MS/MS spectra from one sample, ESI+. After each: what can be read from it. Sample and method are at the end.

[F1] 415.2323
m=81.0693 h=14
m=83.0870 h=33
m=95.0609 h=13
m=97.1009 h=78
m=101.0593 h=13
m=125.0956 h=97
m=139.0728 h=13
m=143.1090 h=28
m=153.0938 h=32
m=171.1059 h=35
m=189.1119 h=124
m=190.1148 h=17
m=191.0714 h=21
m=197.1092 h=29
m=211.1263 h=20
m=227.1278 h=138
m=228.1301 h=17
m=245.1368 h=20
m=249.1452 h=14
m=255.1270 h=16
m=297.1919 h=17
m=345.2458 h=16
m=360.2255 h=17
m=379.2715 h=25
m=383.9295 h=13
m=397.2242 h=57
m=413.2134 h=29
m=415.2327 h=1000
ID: Best ion formula, uncertain: C21H35O8+. This ion alone may not settle the call. Confidence 0.72. tR 4.2 min.
Assigned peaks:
- 81.0693: C6H9+
- 97.1009: C7H13+
- 101.0593: C5H9O2+
- 125.0956: C8H13O+
- 189.1119: C9H17O4+
- 227.1278: C12H19O4+
- 245.1368: C12H21O5+
- 415.2327: C21H35O8+ (precursor)

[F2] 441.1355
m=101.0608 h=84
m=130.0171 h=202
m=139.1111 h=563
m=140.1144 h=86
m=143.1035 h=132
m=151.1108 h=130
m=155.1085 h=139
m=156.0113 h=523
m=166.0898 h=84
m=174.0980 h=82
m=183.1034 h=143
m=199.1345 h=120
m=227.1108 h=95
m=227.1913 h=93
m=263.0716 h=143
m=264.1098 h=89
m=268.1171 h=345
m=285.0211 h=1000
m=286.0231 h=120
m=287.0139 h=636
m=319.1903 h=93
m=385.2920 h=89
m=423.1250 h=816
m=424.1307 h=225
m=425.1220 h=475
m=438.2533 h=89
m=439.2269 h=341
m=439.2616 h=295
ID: Best ion formula, uncertain: C19H26ClN4O4S+. Confidence 0.61. tR 4.2 min.
Assigned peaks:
- 130.0171: C4H5ClN3+
- 139.1111: C9H15O+
- 151.1108: C10H15O+
- 156.0113: C6H6NO2S+
- 166.0898: C6H16NO2S+
- 183.1034: C13H13N+•
- 199.1345: C14H17N+•
- 264.1098: C10H19ClN3O3+
- 285.0211: C12H12ClNO3S+•
- 287.0139: C12H12ClO4S+
- 423.1250: C19H24ClN4O3S+ loss of H2O

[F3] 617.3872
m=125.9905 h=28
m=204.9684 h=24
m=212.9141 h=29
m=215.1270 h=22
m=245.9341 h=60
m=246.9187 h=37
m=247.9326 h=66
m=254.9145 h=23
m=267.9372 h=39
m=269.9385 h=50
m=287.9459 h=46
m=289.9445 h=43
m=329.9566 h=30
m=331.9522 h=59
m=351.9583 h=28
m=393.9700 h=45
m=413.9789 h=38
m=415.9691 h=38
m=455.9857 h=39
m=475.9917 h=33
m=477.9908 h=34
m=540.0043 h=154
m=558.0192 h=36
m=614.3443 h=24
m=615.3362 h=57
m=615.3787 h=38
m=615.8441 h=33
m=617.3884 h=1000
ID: Best ion formula, uncertain: C30H58NaO11+. This scan alone may not settle the call. tR 4.2 min.

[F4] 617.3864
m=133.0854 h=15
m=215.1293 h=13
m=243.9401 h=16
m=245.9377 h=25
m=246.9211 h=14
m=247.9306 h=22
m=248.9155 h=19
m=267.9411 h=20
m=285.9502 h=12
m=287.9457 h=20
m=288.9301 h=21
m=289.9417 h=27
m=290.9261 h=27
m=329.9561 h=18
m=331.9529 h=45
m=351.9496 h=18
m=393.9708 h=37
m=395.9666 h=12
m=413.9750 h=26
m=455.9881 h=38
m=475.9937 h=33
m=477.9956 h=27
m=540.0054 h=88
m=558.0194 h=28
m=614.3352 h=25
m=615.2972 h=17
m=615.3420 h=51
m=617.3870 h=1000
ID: Best ion formula, uncertain: C30H58NaO11+. This scan alone may not settle the call. tR 4.3 min.

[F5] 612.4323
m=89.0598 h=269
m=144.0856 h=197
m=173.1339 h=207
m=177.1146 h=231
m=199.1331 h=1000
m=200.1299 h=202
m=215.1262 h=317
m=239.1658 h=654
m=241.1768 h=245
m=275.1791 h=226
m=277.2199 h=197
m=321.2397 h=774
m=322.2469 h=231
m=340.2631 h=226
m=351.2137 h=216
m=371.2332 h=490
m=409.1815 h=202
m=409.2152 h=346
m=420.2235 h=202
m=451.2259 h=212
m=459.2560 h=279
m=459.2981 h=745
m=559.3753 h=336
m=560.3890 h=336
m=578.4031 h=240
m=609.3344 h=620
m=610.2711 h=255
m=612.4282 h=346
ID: Best ion formula, uncertain: C30H62NO11+. This ion alone may not settle the call. tR 4.3 min.

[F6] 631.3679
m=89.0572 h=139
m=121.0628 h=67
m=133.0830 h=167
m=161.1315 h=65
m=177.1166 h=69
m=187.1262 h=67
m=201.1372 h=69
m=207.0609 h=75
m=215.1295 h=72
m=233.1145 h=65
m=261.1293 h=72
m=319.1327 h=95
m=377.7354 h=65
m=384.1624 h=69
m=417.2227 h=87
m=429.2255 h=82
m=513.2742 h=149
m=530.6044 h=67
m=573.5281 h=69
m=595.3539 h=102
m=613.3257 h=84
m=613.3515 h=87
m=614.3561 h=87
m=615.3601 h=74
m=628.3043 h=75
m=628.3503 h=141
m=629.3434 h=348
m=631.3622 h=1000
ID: By mass alone: 161.1315 C12H17+. tR 4.3 min.

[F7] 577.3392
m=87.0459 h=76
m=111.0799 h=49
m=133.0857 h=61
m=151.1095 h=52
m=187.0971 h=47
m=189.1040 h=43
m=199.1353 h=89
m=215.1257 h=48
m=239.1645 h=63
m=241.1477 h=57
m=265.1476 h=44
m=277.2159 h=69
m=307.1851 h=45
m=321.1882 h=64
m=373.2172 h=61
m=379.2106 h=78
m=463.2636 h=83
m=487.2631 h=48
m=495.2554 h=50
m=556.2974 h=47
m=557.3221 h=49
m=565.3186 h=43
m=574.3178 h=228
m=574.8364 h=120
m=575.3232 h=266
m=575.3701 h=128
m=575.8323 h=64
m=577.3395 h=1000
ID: By mass alone: 133.0857 C6H13O3+, 111.0799 C7H11O+. Possible markers: 133.0857 (polyethylene glycol unit). tR 4.3 min.

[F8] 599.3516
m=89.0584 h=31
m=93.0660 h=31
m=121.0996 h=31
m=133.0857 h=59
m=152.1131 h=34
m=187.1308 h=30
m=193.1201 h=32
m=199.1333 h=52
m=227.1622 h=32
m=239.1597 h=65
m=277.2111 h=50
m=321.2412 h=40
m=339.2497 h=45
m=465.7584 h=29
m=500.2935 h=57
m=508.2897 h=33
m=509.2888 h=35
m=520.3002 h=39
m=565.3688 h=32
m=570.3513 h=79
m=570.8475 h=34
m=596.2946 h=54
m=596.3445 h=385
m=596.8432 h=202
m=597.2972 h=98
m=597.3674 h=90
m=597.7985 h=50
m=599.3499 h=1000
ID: By mass alone: 133.0857 C6H13O3+. Possible markers: 133.0857 (polyethylene glycol unit). tR 4.4 min.

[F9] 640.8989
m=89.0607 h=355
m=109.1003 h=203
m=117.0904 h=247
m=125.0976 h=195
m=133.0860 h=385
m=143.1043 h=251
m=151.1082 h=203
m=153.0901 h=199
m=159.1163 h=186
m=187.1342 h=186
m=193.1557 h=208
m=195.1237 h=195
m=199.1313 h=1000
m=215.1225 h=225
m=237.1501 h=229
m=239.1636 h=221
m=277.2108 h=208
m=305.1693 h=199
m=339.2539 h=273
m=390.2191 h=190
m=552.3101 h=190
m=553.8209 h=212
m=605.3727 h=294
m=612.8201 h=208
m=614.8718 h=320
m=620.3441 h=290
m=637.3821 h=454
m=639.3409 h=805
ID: By mass alone: 159.1163 C12H15+, 133.0860 C6H13O3+, 117.0904 C6H13O2+, 109.1003 C8H13+. Possible markers: 133.0860 (polyethylene glycol unit). tR 4.4 min.

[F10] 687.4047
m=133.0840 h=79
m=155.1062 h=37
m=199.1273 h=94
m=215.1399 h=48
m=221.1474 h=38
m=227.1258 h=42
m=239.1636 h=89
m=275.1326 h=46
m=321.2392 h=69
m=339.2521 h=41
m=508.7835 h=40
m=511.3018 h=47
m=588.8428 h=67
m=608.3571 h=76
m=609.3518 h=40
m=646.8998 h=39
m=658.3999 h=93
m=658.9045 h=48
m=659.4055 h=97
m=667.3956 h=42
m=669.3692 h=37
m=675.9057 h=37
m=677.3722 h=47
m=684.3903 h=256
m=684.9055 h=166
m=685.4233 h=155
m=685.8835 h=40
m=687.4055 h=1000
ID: Mass differences fit HF to 667.3956. By mass alone: 155.1062 C9H15O2+. tR 4.4 min.

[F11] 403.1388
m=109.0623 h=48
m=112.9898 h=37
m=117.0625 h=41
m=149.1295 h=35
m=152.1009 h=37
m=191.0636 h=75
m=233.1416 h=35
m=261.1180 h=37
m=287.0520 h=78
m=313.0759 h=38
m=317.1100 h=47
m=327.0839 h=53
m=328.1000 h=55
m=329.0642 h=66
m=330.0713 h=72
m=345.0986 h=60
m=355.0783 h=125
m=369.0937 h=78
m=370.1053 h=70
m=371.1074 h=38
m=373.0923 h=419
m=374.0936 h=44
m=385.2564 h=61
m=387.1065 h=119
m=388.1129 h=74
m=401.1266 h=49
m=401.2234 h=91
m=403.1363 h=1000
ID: Ion C21H23O8+, likely [M+H]+ of C21H22O8; structure open. tR 4.4 min.

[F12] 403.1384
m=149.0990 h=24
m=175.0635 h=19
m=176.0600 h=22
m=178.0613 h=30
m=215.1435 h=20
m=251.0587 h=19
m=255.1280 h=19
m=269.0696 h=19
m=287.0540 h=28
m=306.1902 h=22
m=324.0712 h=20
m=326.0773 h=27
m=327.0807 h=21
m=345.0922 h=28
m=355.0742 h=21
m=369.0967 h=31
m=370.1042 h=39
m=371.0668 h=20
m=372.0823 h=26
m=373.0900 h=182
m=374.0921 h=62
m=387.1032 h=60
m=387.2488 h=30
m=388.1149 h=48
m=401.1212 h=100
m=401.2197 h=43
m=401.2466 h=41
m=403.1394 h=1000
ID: The ion is C21H23O8+. tR 4.4 min.

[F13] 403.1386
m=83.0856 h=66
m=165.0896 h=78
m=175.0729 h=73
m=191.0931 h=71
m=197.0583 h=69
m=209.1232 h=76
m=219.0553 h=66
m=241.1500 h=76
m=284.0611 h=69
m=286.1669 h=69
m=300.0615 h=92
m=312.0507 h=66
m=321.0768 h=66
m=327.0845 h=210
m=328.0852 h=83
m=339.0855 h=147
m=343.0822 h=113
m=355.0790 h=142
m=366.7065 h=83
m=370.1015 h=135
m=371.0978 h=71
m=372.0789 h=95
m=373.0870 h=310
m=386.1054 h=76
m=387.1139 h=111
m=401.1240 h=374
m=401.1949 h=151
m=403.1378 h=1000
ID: Best ion formula, uncertain: C21H23O8+. tR 4.5 min.

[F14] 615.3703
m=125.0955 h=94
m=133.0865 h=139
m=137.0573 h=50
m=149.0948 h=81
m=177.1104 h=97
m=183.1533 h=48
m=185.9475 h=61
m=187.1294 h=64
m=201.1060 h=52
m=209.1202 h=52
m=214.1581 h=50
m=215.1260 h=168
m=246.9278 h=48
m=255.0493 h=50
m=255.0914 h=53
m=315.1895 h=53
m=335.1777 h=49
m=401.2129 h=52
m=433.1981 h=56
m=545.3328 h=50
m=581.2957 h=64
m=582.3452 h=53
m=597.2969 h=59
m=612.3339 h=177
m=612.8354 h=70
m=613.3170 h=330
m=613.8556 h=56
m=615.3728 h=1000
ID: By mass alone: 125.0955 C8H13O+. tR 4.5 min.

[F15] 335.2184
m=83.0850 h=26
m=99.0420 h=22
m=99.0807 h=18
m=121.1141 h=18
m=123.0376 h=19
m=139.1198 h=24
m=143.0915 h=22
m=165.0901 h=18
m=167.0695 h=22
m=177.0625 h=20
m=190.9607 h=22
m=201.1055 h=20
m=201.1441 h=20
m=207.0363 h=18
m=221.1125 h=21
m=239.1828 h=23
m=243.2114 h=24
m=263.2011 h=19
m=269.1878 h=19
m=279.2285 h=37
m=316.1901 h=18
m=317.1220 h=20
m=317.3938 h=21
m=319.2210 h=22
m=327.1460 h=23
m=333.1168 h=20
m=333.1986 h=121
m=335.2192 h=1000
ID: Best ion formula, uncertain: C18H32NaO4+. tR 4.5 min.

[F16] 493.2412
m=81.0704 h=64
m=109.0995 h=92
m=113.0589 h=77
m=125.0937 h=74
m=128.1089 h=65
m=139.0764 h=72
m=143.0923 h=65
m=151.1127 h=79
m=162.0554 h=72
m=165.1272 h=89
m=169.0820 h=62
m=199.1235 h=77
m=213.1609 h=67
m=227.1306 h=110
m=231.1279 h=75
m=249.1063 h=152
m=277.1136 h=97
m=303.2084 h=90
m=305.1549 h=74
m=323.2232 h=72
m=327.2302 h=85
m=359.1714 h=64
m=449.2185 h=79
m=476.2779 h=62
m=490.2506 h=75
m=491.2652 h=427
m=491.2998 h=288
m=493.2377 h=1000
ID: By mass alone: 165.1272 C11H17O+, 143.0923 C5H11N4O+. tR 4.5 min.

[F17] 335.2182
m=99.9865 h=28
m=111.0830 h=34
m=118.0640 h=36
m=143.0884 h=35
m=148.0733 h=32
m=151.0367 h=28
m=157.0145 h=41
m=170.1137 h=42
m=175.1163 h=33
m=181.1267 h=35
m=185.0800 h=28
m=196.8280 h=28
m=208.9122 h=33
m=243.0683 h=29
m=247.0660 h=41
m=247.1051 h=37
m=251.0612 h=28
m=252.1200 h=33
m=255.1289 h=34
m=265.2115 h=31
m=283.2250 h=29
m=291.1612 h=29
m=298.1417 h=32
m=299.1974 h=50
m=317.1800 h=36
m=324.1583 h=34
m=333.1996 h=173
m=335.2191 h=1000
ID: Best ion formula, uncertain: C18H32NaO4+. This scan alone may not settle the call. tR 4.5 min.

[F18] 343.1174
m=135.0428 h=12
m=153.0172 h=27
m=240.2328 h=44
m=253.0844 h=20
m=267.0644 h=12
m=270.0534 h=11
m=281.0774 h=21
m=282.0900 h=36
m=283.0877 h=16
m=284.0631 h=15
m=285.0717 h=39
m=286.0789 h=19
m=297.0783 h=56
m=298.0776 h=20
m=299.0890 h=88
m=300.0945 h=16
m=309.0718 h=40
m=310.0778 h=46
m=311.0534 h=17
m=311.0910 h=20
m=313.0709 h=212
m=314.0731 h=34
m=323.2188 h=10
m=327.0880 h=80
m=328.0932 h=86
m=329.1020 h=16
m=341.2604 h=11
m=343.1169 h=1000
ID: The ion is C19H19O6+. This scan alone may not settle the call. tR 4.6 min.

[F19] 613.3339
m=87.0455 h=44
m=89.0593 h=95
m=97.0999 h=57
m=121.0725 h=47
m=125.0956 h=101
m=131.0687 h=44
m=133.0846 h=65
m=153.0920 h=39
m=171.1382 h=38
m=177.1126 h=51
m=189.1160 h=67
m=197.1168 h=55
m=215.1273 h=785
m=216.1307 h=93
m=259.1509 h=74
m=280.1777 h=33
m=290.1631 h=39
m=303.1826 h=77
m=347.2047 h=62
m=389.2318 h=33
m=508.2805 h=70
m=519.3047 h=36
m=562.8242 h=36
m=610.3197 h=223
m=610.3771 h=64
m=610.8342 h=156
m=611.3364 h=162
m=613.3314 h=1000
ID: By mass alone: 125.0956 C8H13O+, 89.0593 C4H9O2+. tR 4.6 min.
